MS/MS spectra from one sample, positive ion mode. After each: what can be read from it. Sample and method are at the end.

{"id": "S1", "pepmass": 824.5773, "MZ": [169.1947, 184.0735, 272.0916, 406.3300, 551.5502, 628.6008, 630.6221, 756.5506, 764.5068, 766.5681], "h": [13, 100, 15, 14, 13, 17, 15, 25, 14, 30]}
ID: Fragments: 766.5681 C44H81NO7P+, 756.5506 C42H79NO8P+, 628.6008 C42H78NO2+, 272.0916 C15H14NO4+. A weak lead: PC 38:5;O, C46H82NO9P, [M+H]+. Estimated probability 0.58. Retention time: 9.1 min.

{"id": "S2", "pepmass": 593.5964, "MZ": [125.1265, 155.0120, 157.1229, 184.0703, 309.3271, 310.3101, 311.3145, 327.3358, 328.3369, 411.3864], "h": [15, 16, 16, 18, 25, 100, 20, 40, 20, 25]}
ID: Tentative composition C38H77N2O2+. Some main peaks are unassigned, so the spectrum may be mixed. Retention time: 9.5 min.

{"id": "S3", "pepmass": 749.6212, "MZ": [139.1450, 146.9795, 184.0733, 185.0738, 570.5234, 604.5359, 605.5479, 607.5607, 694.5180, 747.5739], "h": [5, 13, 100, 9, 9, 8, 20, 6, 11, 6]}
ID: Tentative composition C41H86N2O7P+. This scan alone may not settle the call. Estimated probability 0.56. Retention time: 9.5 min.

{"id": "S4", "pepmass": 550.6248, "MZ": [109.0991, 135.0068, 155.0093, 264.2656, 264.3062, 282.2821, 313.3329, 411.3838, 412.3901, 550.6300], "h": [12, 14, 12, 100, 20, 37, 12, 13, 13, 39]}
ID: Tentative composition C38H80N+. This scan alone may not settle the call. Some main peaks are unassigned, so the spectrum may be mixed. Retention time: 9.5 min.

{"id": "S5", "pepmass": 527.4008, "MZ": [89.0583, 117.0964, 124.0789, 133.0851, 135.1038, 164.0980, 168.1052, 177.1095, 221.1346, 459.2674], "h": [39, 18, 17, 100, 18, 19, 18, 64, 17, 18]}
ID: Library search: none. No formula scored well. By mass alone: 89.0583 C4H9O2+. Commonly read as 89.0583 (polyethylene glycol unit), though other structures fit. Retention time: 9.7 min.

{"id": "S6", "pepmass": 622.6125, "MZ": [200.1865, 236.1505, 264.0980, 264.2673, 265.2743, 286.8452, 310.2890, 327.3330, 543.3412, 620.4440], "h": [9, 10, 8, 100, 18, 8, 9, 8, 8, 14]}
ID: Probably Cer 40:1;O2, C40H79NO3, as [M+H]+. Estimated probability 0.75. Retention time: 9.9 min.

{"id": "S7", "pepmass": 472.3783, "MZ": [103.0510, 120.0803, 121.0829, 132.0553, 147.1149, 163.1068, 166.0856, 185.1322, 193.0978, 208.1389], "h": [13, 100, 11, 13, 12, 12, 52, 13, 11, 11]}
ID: Tentative composition C30H50NO3+. Estimated probability 0.87. Retention time: 9.9 min.

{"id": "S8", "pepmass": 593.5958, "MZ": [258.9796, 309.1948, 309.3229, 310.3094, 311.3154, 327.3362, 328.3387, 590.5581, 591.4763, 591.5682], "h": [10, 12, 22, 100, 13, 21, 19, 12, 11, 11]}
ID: Fragments: 327.3362 C20H43N2O+, 310.3094 C20H40NO+, 309.3229 C20H41N2+. C38H77N2O2+; most likely C38H76N2O2 as [M+H]+. No structure assigned. Estimated probability 0.71. Retention time: 10.1 min.
Chance of each structure for C38H76N2O2 [M+H]+: CCCCCCCCCCCCCCCCCC(=O)NCCNC(=O)CCCCCCCCCCCCCCCCC, p=0.48 | CC(C)CCCCCCCCCCCCCCC(=O)NCCNC(=O)CCCCCCCCCCCCCCC(C)C, p=0.07 | something else, p=0.45

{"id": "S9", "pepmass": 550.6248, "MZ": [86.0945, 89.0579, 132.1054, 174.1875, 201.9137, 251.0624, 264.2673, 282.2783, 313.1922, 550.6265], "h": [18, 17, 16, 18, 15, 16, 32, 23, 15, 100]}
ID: Tentative composition C38H80N+. This scan alone may not settle the call. Some main peaks are unassigned, so the spectrum may be mixed. Retention time: 10.1 min.

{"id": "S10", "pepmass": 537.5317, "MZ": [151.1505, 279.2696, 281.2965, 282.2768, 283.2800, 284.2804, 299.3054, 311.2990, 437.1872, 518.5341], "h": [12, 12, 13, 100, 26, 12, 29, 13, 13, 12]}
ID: C34H69N2O2+; most likely C34H68N2O2 as [M+H]+. No structure assigned. This scan alone may not settle the call. Estimated probability 0.70. Retention time: 10.1 min.
Chance of each structure for C34H68N2O2 [M+H]+: N-[2-(hexadecanoylamino)ethyl]hexadecanamide, CCCCCCCCCCCCCCCC(=O)NCCNC(=O)CCCCCCCCCCCCCCC, p=0.24 | 2-hexyl-N-[2-(2-hexyldecanoylamino)ethyl]decanamide, CCCCCCCCC(CCCCCC)C(=O)NCCNC(=O)C(CCCCCC)CCCCCCCC, p=0.03 | something else, p=0.73

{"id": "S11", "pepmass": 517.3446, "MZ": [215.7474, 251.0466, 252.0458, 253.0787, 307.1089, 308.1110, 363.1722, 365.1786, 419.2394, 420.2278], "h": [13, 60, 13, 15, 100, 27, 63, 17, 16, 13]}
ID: C31H50O4P+; most likely C31H49O4P as [M+H]+. No structure assigned. Class: Organic phosphoric acids and derivatives. This scan alone may not settle the call. Estimated probability 0.88. Retention time: 10.4 min.
Chance of each structure for C31H49O4P [M+H]+: CC(C)OP(=O)(Oc1ccc(C(C)(C)C)cc1C(C)(C)C)Oc1ccc(C(C)(C)C)cc1C(C)(C)C (in silico), p=0.13 | CCCOP(=O)(Oc1ccc(C(C)(C)C)cc1C(C)(C)C)Oc1ccc(C(C)(C)C)cc1C(C)(C)C (in silico), p=0.06 | something else, p=0.81

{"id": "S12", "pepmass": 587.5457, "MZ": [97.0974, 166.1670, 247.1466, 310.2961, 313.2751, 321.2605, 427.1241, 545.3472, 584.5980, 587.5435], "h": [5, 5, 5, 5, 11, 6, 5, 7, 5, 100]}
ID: Composition C36H72N2NaO2+; not identified further. Another ion of the same compound would help confirm this. Retention time: 10.5 min.

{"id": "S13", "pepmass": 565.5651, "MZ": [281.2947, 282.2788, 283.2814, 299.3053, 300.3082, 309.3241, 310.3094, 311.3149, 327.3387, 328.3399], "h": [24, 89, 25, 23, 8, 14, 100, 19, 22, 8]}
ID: Assigned ions: 327.3387 C20H43N2O+, 310.3094 C20H40NO+, 309.3241 C20H41N2+, 299.3053 C18H39N2O+, 282.2788 C18H36NO+, 281.2947 C18H37N2+. [M+H]+ of C36H72N2O2; probably N-[2-(hexadecanoylamino)ethyl]octadecanamide, CCCCCCCCCCCCCCCCCC(=O)NCCNC(=O)CCCCCCCCCCCCCCC or a near isomer. Estimated probability 0.71. Retention time: 10.5 min.
Chance of each structure for C36H72N2O2 [M+H]+: N-[2-(hexadecanoylamino)ethyl]octadecanamide, CCCCCCCCCCCCCCCCCC(=O)NCCNC(=O)CCCCCCCCCCCCCCC, p=0.71 | something else, p=0.29

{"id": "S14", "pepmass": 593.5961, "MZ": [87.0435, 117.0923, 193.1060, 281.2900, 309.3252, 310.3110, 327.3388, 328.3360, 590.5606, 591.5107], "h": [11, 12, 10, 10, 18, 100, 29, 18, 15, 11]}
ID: Fragments: 310.3110 C20H40NO+, 309.3252 C20H41N2+, 87.0435 C4H7O2+. Tentative composition C38H77N2O2+. Estimated probability 0.65. Retention time: 10.5 min.
Chance of each structure for C38H76N2O2 [M+H]+: CCCCCCCCCCCCCCCCCC(=O)NCCNC(=O)CCCCCCCCCCCCCCCCC, p=0.44 | CC(C)CCCCCCCCCCCCCCC(=O)NCCNC(=O)CCCCCCCCCCCCCCC(C)C, p=0.05 | something else, p=0.51

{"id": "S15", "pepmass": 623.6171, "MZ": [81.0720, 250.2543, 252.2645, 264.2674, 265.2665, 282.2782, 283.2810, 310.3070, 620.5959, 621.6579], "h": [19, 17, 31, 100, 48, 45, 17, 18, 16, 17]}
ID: Tentative composition C40H80NO3+. What was isolated is the M+1 isotope of that ion. Retention time: 10.5 min.

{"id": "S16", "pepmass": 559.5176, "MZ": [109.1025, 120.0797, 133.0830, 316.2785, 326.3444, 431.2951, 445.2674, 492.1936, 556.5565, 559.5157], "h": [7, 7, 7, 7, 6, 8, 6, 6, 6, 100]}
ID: Composition C34H68N2NaO2+; not identified further. Another ion of the same compound would help confirm this. Retention time: 10.6 min.

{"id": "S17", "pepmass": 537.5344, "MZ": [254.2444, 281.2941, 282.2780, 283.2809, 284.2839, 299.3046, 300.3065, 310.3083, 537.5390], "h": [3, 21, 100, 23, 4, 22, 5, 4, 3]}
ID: Tentatively N-[2-(hexadecanoylamino)ethyl]hexadecanamide, CCCCCCCCCCCCCCCC(=O)NCCNC(=O)CCCCCCCCCCCCCCC or a related isomer (C34H68N2O2, [M+H]+). Estimated probability 0.67. Retention time: 10.6 min.
Chance of each structure for C34H68N2O2 [M+H]+: N-[2-(hexadecanoylamino)ethyl]hexadecanamide, CCCCCCCCCCCCCCCC(=O)NCCNC(=O)CCCCCCCCCCCCCCC, p=0.67 | something else, p=0.33

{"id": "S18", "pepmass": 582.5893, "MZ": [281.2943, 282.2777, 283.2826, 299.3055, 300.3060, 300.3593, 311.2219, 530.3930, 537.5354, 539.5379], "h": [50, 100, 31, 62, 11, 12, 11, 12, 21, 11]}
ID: Tentative composition C36H76N3O2+. Another ion of the same compound would help confirm this. Estimated probability 0.87. Retention time: 10.6 min.

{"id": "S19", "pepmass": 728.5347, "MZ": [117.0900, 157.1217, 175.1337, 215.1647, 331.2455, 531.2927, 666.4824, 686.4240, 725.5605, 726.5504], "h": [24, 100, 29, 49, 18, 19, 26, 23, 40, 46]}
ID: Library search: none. No formula scored well. Retention time: 10.8 min.

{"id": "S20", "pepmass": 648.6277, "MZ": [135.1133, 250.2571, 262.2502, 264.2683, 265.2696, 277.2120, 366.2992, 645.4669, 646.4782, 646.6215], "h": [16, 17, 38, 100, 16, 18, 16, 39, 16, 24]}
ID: Tentative composition C42H82NO3+. Some main peaks are unassigned, so the spectrum may be mixed. Retention time: 10.9 min.

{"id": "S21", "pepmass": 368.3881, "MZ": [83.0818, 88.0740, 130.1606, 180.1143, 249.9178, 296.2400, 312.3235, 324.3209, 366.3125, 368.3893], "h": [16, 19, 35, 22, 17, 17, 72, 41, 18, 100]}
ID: Assigned ions: 312.3235 C20H42NO+, 88.0740 C4H10NO+. Tentative composition C24H50NO+. Retention time: 11.1 min.

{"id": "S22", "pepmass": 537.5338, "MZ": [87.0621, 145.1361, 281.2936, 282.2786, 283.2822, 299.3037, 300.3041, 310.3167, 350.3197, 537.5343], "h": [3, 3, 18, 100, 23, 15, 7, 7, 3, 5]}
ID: Tentatively N-[2-(hexadecanoylamino)ethyl]hexadecanamide, CCCCCCCCCCCCCCCC(=O)NCCNC(=O)CCCCCCCCCCCCCCC or a related isomer (C34H68N2O2, [M+H]+). Estimated probability 0.65. Retention time: 11.2 min.
Chance of each structure for C34H68N2O2 [M+H]+: N-[2-(hexadecanoylamino)ethyl]hexadecanamide, CCCCCCCCCCCCCCCC(=O)NCCNC(=O)CCCCCCCCCCCCCCC, p=0.65 | something else, p=0.35

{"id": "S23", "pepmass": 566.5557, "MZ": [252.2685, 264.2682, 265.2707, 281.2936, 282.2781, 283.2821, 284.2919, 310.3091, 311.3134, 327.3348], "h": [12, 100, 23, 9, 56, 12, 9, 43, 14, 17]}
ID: A weak lead: Cer 36:1;O2, C36H71NO3, [M+H]+. This scan alone may not settle the call. Estimated probability 0.70. Retention time: 11.2 min.

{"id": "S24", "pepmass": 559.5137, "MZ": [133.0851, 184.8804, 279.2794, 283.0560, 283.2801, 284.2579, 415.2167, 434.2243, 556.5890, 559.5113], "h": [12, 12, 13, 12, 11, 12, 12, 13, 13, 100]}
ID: Tentative composition C34H68N2NaO2+. Another ion of the same compound would help confirm this. Retention time: 11.5 min.

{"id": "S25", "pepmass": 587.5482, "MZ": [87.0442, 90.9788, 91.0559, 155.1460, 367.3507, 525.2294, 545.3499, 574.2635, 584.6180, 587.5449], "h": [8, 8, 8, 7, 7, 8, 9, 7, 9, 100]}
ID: Tentative composition C36H72N2NaO2+. Another ion of the same compound would help confirm this. Retention time: 11.5 min.

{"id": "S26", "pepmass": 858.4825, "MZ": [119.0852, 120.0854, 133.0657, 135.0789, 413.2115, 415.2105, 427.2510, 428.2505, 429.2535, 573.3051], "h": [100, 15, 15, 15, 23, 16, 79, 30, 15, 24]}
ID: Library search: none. No formula scored well. By mass alone: 119.0852 C9H11+. Retention time: 11.5 min.

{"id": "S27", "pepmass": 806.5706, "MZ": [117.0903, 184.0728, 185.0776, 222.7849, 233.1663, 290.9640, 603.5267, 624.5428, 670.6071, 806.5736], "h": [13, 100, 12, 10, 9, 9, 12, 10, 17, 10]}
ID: Probably PC 38:6, C46H80NO8P, as [M+H]+. Estimated probability 0.75. Retention time: 11.7 min.

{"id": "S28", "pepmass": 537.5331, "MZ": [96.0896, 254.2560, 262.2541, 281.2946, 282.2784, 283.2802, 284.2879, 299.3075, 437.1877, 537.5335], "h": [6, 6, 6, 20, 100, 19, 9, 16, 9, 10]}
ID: Tentative composition C34H69N2O2+. This scan alone may not settle the call. Estimated probability 0.72. Retention time: 11.7 min.
Chance of each structure for C34H68N2O2 [M+H]+: N-[2-(hexadecanoylamino)ethyl]hexadecanamide, CCCCCCCCCCCCCCCC(=O)NCCNC(=O)CCCCCCCCCCCCCCC, p=0.24 | 2-hexyl-N-[2-(2-hexyldecanoylamino)ethyl]decanamide, CCCCCCCCC(CCCCCC)C(=O)NCCNC(=O)C(CCCCCC)CCCCCCCC, p=0.03 | something else, p=0.73

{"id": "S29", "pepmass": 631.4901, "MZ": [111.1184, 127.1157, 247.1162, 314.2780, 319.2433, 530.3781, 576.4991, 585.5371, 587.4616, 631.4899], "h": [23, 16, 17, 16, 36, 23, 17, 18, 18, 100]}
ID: Tentative composition C39H67O6+. This scan alone may not settle the call. Some main peaks are unassigned, so the spectrum may be mixed. Retention time: 11.7 min.

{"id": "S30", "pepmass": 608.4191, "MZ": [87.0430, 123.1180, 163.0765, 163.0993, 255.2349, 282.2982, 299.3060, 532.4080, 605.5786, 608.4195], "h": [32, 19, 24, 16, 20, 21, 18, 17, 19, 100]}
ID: Tentative composition C36H60NNaO3P+. Another ion of the same compound would help confirm this. Retention time: 11.7 min.

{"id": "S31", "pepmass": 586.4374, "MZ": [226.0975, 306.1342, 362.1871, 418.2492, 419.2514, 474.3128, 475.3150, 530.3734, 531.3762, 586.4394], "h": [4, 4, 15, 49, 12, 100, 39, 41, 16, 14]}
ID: Fragment formulas: 530.3734 C32H53NO3P+, 474.3128 C28H45NO3P+, 418.2492 C24H37NO3P+. C36H61NO3P+; most likely C36H60NO3P as [M+H]+. No structure assigned. Class: Benzene and substituted derivatives. Estimated probability 0.80. Retention time: 11.8 min.
Chance of each structure for C36H60NO3P [M+H]+: CCCCN(CCCC)P(=O)(Oc1ccc(C(C)(C)C)cc1C(C)(C)C)Oc1ccc(C(C)(C)C)cc1C(C)(C)C (in silico), p=0.11 | CC(C)(C)c1cc(C(C)(C)C)c(OP(N)(=O)Oc2c(C(C)(C)C)cc(C(C)(C)C)cc2C(C)(C)C)c(C(C)(C)C)c1 (in silico), p=0.03 | something else, p=0.86

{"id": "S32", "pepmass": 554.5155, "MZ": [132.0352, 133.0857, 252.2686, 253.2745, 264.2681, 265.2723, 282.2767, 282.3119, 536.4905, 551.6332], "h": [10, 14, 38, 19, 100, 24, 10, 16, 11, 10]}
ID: Probably Cer 34:1;O3, C34H67NO4, as [M+H]+. Estimated probability 0.75. Retention time: 11.9 min.

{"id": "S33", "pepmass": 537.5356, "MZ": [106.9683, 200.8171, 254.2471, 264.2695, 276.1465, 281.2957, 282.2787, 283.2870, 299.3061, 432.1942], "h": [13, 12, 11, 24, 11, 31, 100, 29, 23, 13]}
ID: Tentative composition C34H69N2O2+. Estimated probability 0.56. Retention time: 12.2 min.
Chance of each structure for C34H68N2O2 [M+H]+: N-[2-(hexadecanoylamino)ethyl]hexadecanamide, CCCCCCCCCCCCCCCC(=O)NCCNC(=O)CCCCCCCCCCCCCCC, p=0.20 | 2-hexyl-N-[2-(2-hexyldecanoylamino)ethyl]decanamide, CCCCCCCCC(CCCCCC)C(=O)NCCNC(=O)C(CCCCCC)CCCCCCCC, p=0.04 | something else, p=0.76

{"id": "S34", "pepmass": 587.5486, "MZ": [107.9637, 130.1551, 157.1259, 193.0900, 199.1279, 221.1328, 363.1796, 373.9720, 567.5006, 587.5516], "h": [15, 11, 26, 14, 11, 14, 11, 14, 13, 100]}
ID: Tentative composition C36H72N2NaO2+. Another ion of the same compound would help confirm this. Some main peaks are unassigned, so the spectrum may be mixed. Retention time: 12.2 min.

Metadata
Species named by the depositors: Homo sapiens
Acquired on: maXis
Preparation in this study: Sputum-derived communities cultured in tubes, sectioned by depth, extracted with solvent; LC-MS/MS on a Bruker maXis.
Sample: treatment: tobramycin; material: sputum culture section
Project: 3D WinCF Tubes
